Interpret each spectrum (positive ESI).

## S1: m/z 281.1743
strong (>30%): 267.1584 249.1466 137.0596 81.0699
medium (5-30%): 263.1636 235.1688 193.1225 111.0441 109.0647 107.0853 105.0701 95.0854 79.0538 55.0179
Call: C16H25O4+; most likely C16H24O4 as [M+H]+. No structure assigned. RT 7.1 min.
Peak assignments: 55.0179: C3H3O+; 79.0538: C6H7+; 81.0699: C6H9+; 95.0854: C7H11+; 105.0701: C8H9+; 107.0853: C8H11+; 109.0647: C7H9O+; 111.0441: C6H7O2+; 137.0596: C8H9O2+; 193.1225: C12H17O2+; 235.1688: C15H23O2+; 263.1636: C16H23O3+; 267.1584: C15H23O4+

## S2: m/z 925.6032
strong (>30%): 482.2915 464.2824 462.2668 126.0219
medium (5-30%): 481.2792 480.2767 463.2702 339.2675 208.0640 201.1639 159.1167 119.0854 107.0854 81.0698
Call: Tentative composition C54H85O12+. Another ion of the same compound would help confirm this. RT 6.2 min.

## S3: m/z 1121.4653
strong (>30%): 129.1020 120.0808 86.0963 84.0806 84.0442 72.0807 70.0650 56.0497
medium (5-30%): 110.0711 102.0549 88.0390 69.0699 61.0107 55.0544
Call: Fragments with one fitting formula: 129.1020 C6H13N2O+, 120.0808 C8H10N+, 110.0711 C5H8N3+, 102.0549 C4H8NO2+, 88.0390 C3H6NO2+, 86.0963 C5H12N+, 84.0806 C5H10N+, 84.0442 C4H6NO+, 72.0807 C4H10N+, 70.0650 C4H8N+, 69.0699 C5H9+, 56.0497 C3H6N+, 55.0544 C4H7+. RT 5.3 min.

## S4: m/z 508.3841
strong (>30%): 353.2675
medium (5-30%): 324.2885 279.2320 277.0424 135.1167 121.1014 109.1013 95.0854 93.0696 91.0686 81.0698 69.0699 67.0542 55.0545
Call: Fragments with one fitting formula: 135.1167 C10H15+, 121.1014 C9H13+, 109.1013 C8H13+, 95.0854 C7H11+, 93.0696 C7H9+, 81.0698 C6H9+, 69.0699 C5H9+, 67.0542 C5H7+, 55.0545 C4H7+. RT 6.4 min.

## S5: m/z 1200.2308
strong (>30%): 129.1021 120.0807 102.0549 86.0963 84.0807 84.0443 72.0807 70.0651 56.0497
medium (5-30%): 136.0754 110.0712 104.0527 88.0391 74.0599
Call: Fragments with one fitting formula: 136.0754 C8H10NO+, 129.1021 C6H13N2O+, 120.0807 C8H10N+, 110.0712 C5H8N3+, 102.0549 C4H8NO2+, 88.0391 C3H6NO2+, 86.0963 C5H12N+, 84.0807 C5H10N+, 84.0443 C4H6NO+, 74.0599 C3H8NO+, 72.0807 C4H10N+, 70.0651 C4H8N+, 56.0497 C3H6N+. RT 5.2 min.

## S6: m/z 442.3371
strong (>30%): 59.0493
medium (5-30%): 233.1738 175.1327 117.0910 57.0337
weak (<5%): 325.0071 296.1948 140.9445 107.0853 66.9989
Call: Likely PPG (7), CC(O)COC(C)COC(C)COC(C)COC(C)COC(C)COC(C)CO (C21H44O8, [M+NH4]+). RT 5.8 min.
Chance of each structure for C21H44O8 [M+NH4]+: PPG (7), CC(O)COC(C)COC(C)COC(C)COC(C)COC(C)COC(C)CO 0.84; CC(O)COCC(C)OCC(C)OCC(C)OCC(C)OCC(C)OCC(C)O 0.03; none of these 0.13
Peak assignments: 57.0337: C3H5O+; 59.0493: C3H7O+; 107.0853: C8H11+; 117.0910: C6H13O2+; 175.1327: C9H19O3+; 233.1738: C12H25O4+

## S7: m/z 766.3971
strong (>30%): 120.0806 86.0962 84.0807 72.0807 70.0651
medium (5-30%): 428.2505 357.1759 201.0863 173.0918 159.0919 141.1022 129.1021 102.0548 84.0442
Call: Fragments with one fitting formula: 173.0918 C7H13N2O3+, 159.0919 C10H11N2+, 141.1022 C7H13N2O+, 129.1021 C6H13N2O+, 120.0806 C8H10N+, 102.0548 C4H8NO2+, 86.0962 C5H12N+, 84.0807 C5H10N+, 84.0442 C4H6NO+, 72.0807 C4H10N+, 70.0651 C4H8N+. RT 4.6 min.

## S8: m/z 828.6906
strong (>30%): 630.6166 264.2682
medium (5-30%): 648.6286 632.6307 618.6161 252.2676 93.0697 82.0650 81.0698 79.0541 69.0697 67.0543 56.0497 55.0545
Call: C48H94NO9+; most likely C48H93NO9 as [M+H]+. No structure assigned. RT 9.8 min.
Peak assignments: 55.0545: C4H7+; 56.0497: C3H6N+; 67.0543: C5H7+; 69.0697: C5H9+; 79.0541: C6H7+; 81.0698: C6H9+; 82.0650: C5H8N+; 93.0697: C7H9+; 252.2676: C17H34N+; 264.2682: C18H34N+; 618.6161: C41H80NO2+; 630.6166: C42H80NO2+; 632.6307: C42H82NO2+; 648.6286: C42H82NO3+

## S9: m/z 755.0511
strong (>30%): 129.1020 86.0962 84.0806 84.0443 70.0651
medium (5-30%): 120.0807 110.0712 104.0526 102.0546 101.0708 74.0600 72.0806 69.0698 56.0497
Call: Fragments with one fitting formula: 129.1020 C6H13N2O+, 120.0807 C8H10N+, 110.0712 C5H8N3+, 102.0546 C4H8NO2+, 101.0708 C4H9N2O+, 86.0962 C5H12N+, 84.0806 C5H10N+, 84.0443 C4H6NO+, 74.0600 C3H8NO+, 72.0806 C4H10N+, 70.0651 C4H8N+, 69.0698 C5H9+, 56.0497 C3H6N+. RT 4.6 min.

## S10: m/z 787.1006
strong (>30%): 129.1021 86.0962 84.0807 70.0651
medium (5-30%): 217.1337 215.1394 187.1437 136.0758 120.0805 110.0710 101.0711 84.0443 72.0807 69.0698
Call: Fragments with one fitting formula: 136.0758 C8H10NO+, 129.1021 C6H13N2O+, 120.0805 C8H10N+, 110.0710 C5H8N3+, 101.0711 C4H9N2O+, 86.0962 C5H12N+, 84.0807 C5H10N+, 84.0443 C4H6NO+, 72.0807 C4H10N+, 70.0651 C4H8N+, 69.0698 C5H9+. RT 4.5 min.

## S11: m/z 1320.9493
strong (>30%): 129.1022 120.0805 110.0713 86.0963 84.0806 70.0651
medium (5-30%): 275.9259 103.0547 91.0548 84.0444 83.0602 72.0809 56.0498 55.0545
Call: Fragments with one fitting formula: 129.1022 C6H13N2O+, 120.0805 C8H10N+, 110.0713 C5H8N3+, 103.0547 C8H7+, 86.0963 C5H12N+, 84.0806 C5H10N+, 84.0444 C4H6NO+, 83.0602 C4H7N2+, 72.0809 C4H10N+, 70.0651 C4H8N+, 56.0498 C3H6N+, 55.0545 C4H7+. RT 4.9 min.

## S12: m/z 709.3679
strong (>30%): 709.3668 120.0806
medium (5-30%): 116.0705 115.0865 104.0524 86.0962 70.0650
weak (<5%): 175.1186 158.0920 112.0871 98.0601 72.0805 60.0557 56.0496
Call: Fragments with one fitting formula: 120.0806 C8H10N+, 116.0705 C5H10NO2+, 115.0865 C5H11N2O+, 86.0962 C5H12N+, 70.0650 C4H8N+. RT 4.7 min.

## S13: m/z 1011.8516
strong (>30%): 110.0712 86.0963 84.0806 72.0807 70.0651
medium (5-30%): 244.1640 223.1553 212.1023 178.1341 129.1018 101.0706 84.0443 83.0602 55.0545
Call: Fragments with one fitting formula: 129.1018 C6H13N2O+, 110.0712 C5H8N3+, 101.0706 C4H9N2O+, 86.0963 C5H12N+, 84.0806 C5H10N+, 84.0443 C4H6NO+, 83.0602 C4H7N2+, 72.0807 C4H10N+, 70.0651 C4H8N+, 55.0545 C4H7+. RT 4.9 min.

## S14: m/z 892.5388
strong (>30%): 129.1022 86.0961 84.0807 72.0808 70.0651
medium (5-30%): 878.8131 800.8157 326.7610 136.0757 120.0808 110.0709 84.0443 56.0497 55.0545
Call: Fragments with one fitting formula: 136.0757 C8H10NO+, 129.1022 C6H13N2O+, 120.0808 C8H10N+, 110.0709 C5H8N3+, 86.0961 C5H12N+, 84.0807 C5H10N+, 84.0443 C4H6NO+, 72.0808 C4H10N+, 70.0651 C4H8N+, 56.0497 C3H6N+, 55.0545 C4H7+. RT 4.9 min.

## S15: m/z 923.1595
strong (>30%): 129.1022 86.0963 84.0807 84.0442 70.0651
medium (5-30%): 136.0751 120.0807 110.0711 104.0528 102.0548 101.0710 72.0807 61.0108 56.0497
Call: Fragments with one fitting formula: 129.1022 C6H13N2O+, 120.0807 C8H10N+, 110.0711 C5H8N3+, 102.0548 C4H8NO2+, 101.0710 C4H9N2O+, 86.0963 C5H12N+, 84.0807 C5H10N+, 84.0442 C4H6NO+, 72.0807 C4H10N+, 70.0651 C4H8N+, 56.0497 C3H6N+. RT 4.9 min.

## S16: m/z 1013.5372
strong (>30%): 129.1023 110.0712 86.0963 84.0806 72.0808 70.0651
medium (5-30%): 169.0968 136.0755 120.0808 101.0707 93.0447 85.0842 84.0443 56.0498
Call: Tentative composition C46H85N4O16S2+. Another ion of the same compound would help confirm this. RT 4.9 min.
Peak assignments: 56.0498: C3H6N+; 70.0651: C4H8N+; 72.0808: C4H10N+; 84.0443: C4H6NO+; 84.0806: C5H10N+; 86.0963: C5H12N+; 93.0447: C5H5N2+; 101.0707: C4H9N2O+; 110.0712: C5H8N3+; 120.0808: C8H10N+; 129.1023: C6H13N2O+; 136.0755: C8H10NO+; 169.0968: C8H13N2O2+

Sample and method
Organism or sample type: Mus musculus
Acquired on: Q Exactive
Extract: 70% methanol
Material: ileum
Genotype: wild type
Title: BAAT knockout mouse metabolome
Tags: Mouse, bile acid, BAAT
MassIVE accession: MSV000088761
